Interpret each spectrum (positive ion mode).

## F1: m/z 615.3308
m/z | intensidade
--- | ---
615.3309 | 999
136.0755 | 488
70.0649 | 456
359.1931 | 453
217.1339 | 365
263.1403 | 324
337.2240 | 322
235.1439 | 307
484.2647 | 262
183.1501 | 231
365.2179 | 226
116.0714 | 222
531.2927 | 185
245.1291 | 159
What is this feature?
By mass alone: 116.0714 C5H10NO2+, 70.0649 C4H8N+. Often a marker: 70.0649 (proline immonium); isomers are possible. No formula scored well. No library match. Retention time: 5.8 min.

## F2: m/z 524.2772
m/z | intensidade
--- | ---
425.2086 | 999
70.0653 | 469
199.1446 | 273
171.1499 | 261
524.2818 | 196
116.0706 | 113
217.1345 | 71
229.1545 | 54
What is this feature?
By mass alone: 116.0706 C5H10NO2+, 70.0653 C4H8N+. Often a marker: 70.0653 (proline immonium); isomers are possible. No formula scored well. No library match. Retention time: 5.9 min.

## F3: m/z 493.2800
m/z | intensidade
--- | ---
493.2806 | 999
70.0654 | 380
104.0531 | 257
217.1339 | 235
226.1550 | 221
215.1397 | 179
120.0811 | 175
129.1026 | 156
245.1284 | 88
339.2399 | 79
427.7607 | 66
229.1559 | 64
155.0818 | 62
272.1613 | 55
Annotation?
By mass alone: 120.0811 C8H10N+, 70.0654 C4H8N+. Often a marker: 120.0811 (phenylalanine immonium), 70.0654 (proline immonium); isomers are possible. No formula scored well. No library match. Retention time: 5.9 min.

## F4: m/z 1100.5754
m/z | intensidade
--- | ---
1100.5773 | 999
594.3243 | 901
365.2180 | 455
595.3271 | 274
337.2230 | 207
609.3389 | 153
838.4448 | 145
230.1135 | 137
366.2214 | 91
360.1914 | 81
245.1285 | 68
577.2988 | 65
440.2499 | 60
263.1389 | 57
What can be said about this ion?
Composition C55H78N11O13+; not identified further. Retention time: 6.0 min.

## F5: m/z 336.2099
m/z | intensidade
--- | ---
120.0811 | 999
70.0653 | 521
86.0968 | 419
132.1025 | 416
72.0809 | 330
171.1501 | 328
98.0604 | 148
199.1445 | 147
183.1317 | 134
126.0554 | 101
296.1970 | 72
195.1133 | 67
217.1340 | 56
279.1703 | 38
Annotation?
By mass alone: 120.0811 C8H10N+, 86.0968 C5H12N+, 72.0809 C4H10N+, 70.0653 C4H8N+. Often a marker: 120.0811 (phenylalanine immonium), 86.0968 (leucine or isoleucine immonium), 70.0653 (proline immonium); isomers are possible. No formula scored well. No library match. Retention time: 6.3 min.

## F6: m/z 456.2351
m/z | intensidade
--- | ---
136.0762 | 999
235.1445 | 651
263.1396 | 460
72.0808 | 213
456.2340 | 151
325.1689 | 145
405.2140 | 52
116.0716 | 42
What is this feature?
By mass alone: 72.0808 C4H10N+. Candidate ion formulas, none certain: C19H39NO9P+ 0.47. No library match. Retention time: 6.4 min.

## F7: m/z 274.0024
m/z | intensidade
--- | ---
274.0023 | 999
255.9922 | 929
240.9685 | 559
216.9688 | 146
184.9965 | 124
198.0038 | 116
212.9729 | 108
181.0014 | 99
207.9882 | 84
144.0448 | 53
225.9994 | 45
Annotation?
Likely 7-hydroxy-5,8-bis(methylsulanyl)-4H-1,4-benzothiazin-3-one, CSc1cc(O)c(SC)c2c1NC(=O)CS2 (C10H11NO2S3, [M+H]+). Class: Benzothiazines. Retention time: 6.8 min.
Annotated peaks: 144.0448 C9H6NO+ loss of CH6OS3; 198.0038 C8H8NOS2+ loss of C2H4OS; 207.9882 C9H6NOS2+ loss of CH6OS; 225.9994 C9H8NO2S2+ loss of CH4S; 255.9922 C10H10NOS3+ loss of H2O; 274.0023 C10H12NO2S3+ precursor
Ranked candidates for C10H11NO2S3 [M+H]+: 7-hydroxy-5,8-bis(methylsulanyl)-4H-1,4-benzothiazin-3-one, CSc1cc(O)c(SC)c2c1NC(=O)CS2 (0.86); none of these (0.14)

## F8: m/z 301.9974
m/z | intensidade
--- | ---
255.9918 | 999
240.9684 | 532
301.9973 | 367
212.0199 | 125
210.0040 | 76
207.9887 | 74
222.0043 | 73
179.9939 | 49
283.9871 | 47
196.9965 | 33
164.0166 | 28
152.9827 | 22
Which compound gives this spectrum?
Reads as metal adduct ion. Retention time: 7.0 min.

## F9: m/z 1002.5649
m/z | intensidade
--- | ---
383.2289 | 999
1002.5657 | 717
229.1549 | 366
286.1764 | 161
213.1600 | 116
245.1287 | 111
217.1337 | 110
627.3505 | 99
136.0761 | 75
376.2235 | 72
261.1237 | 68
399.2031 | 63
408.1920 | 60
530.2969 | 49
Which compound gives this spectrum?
Ion formula probably C52H76N9O11+. Retention time: 7.1 min.
Annotated peaks: 136.0761 C8H10NO+; 213.1600 C11H21N2O2+; 217.1337 C13H17N2O+; 229.1549 C11H21N2O3+; 1002.5657 C52H76N9O11+ precursor

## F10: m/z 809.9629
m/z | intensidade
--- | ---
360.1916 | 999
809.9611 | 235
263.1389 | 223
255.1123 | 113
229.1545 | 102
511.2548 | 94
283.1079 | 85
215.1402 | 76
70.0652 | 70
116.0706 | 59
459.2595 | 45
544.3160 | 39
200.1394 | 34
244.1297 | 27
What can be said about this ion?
By mass alone: 116.0706 C5H10NO2+, 70.0652 C4H8N+. No formula scored well. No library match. Retention time: 7.2 min.

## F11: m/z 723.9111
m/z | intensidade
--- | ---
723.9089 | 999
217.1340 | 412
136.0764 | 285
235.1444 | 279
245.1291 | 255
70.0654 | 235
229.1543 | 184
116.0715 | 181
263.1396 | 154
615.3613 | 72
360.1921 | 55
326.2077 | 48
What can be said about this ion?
By mass alone: 116.0715 C5H10NO2+, 70.0654 C4H8N+. Often a marker: 70.0654 (proline immonium); isomers are possible. No formula scored well. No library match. Retention time: 7.5 min.

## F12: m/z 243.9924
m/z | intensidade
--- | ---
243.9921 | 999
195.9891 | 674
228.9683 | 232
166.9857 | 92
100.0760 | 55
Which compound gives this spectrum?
Ion formula probably C9H10NOS3+. Retention time: 7.8 min.
Annotated peaks: 195.9891 C8H6NOS2+ loss of CH4S; 243.9921 C9H10NOS3+ precursor

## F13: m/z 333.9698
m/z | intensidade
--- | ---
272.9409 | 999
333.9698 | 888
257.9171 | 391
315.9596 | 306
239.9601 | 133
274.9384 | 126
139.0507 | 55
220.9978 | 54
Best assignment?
Reads as inorganic or metal-containing ion. Retention time: 8.0 min.

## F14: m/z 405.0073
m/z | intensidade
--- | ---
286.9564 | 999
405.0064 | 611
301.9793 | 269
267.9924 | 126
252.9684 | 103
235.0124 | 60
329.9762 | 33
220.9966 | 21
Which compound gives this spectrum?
Reads as inorganic or metal-containing ion. Retention time: 8.5 min.

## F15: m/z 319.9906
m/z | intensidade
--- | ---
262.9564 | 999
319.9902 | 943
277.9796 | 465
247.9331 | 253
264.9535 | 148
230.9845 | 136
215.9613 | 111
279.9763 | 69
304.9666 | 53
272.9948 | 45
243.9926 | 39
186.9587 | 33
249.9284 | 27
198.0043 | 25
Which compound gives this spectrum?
Reads as inorganic or metal-containing ion. Retention time: 8.6 min.

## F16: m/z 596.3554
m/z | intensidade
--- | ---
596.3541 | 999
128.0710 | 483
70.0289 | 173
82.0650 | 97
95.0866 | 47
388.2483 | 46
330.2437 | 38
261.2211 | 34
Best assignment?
By mass alone: 95.0866 C7H11+, 70.0289 C3H4NO+. Candidate ion formulas, none certain: C35H50NO7+ 0.16. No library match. Retention time: 8.6 min.

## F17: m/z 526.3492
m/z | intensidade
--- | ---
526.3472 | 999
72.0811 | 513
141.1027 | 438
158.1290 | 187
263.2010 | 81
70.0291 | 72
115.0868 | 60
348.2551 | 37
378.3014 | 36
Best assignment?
By mass alone: 115.0868 C5H11N2O+, 72.0811 C4H10N+, 70.0291 C3H4NO+. No formula scored well. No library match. Retention time: 8.7 min.

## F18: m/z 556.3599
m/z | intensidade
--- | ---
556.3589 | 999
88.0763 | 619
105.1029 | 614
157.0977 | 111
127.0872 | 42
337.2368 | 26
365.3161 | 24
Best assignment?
By mass alone: 105.1029 C4H13N2O+, 88.0763 C4H10NO+. No formula scored well. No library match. Retention time: 8.8 min.

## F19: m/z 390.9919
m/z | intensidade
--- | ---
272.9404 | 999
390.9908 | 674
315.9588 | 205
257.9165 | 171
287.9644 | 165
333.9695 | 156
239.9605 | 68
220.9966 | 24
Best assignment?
Reads as inorganic or metal-containing ion. Retention time: 8.8 min.

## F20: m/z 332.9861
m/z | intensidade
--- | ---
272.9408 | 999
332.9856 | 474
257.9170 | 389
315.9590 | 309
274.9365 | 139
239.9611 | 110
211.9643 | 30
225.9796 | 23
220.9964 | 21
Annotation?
Reads as inorganic or metal-containing ion. Retention time: 8.9 min.

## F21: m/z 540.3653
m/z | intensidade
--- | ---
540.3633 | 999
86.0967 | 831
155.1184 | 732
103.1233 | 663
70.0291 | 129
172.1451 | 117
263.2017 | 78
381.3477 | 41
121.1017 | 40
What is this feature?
By mass alone: 103.1233 C5H15N2+, 86.0967 C5H12N+, 70.0291 C3H4NO+. Often a marker: 86.0967 (leucine or isoleucine immonium); isomers are possible. No formula scored well. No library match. Retention time: 8.9 min.

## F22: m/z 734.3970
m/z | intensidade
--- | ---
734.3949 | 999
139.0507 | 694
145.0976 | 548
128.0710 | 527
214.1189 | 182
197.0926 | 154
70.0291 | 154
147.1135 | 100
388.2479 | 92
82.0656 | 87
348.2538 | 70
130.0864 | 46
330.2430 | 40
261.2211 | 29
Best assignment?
By mass alone: 82.0656 C5H8N+, 70.0291 C3H4NO+. No formula scored well. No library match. Retention time: 9.2 min.

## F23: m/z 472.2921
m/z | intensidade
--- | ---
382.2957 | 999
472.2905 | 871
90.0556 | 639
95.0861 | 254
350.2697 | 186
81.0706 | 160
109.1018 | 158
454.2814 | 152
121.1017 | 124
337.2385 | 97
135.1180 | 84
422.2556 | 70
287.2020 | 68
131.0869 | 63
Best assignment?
Likely formula C24H41NO8 ([M+H]+, ion C24H42NO8+). Class: Carboxylic acids and derivatives. Retention time: 9.3 min.
Annotated peaks: 81.0706 C6H9+; 90.0556 C3H8NO2+; 95.0861 C7H11+; 109.1018 C8H13+; 121.1017 C9H13+; 131.0869 C10H11+; 135.1180 C10H15+; 337.2385 C20H33O4+ loss of C4H9NO4; 350.2697 C21H36NO3+ loss of C3H6O5; 382.2957 C22H40NO4+ loss of C2H2O4; 422.2556 C23H36NO6+ loss of CH6O2; 454.2814 C24H40NO7+ loss of H2O; 472.2905 C24H42NO8+ precursor

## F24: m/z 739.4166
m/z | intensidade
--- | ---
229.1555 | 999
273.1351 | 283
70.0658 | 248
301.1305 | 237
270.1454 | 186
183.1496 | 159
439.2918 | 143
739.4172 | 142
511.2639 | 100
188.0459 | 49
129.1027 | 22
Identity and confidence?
Likely formula C37H54N8O8 ([M+H]+, ion C37H55N8O8+). This scan alone may not settle the call. Retention time: 9.4 min.
Annotated peaks: 70.0658 C4H8N+; 183.1496 C10H19N2O+; 188.0459 C9H6N3O2+; 229.1555 C11H21N2O3+; 739.4172 C37H55N8O8+ precursor

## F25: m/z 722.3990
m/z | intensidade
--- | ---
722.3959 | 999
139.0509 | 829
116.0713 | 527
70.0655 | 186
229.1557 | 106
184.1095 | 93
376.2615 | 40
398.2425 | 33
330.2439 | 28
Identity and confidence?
By mass alone: 116.0713 C5H10NO2+, 70.0655 C4H8N+. Often a marker: 70.0655 (proline immonium); isomers are possible. No formula scored well. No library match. Retention time: 9.6 min.

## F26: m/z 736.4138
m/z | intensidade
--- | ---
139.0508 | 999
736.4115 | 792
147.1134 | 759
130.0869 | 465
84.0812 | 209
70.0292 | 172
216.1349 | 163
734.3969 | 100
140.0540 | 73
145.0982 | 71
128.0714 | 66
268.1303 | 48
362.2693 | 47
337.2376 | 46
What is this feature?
By mass alone: 84.0812 C5H10N+, 70.0292 C3H4NO+. Often a marker: 84.0812 (lysine or pipecolate immonium); isomers are possible. No formula scored well. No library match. Retention time: 9.6 min.

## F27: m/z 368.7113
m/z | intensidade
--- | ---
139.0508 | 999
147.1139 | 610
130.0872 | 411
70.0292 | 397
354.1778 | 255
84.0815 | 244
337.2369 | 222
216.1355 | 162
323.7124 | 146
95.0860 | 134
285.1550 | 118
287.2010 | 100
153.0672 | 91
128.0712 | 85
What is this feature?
By mass alone: 130.0872 C6H12NO2+, 95.0860 C7H11+, 84.0815 C5H10N+, 70.0292 C3H4NO+. Often a marker: 84.0815 (lysine or pipecolate immonium); isomers are possible. No formula scored well. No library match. Retention time: 9.6 min.

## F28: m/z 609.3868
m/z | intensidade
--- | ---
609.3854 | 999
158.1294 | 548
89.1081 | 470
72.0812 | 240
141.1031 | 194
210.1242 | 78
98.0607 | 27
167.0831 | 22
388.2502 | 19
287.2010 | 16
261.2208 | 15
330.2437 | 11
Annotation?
By mass alone: 89.1081 C4H13N2+, 72.0812 C4H10N+. No formula scored well. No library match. Retention time: 9.6 min.

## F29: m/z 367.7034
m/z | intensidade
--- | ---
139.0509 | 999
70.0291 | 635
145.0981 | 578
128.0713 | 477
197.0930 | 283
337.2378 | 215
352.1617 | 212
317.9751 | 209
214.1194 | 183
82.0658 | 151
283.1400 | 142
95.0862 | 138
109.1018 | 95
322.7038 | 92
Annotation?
By mass alone: 109.1018 C8H13+, 95.0862 C7H11+, 82.0658 C5H8N+, 70.0291 C3H4NO+. No formula scored well. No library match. Retention time: 9.7 min.

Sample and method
Organism: Burkholderia cenocepacia
Instrument: impact II
Preparation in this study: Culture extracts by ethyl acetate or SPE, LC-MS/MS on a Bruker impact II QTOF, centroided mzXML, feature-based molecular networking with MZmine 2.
Strain: J21315
Treatment: untreated control
Extract: solid-phase extraction
Time: 48 h
Medium: LB
Project: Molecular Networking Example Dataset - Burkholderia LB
Tags: Burkholderia, ornibactin
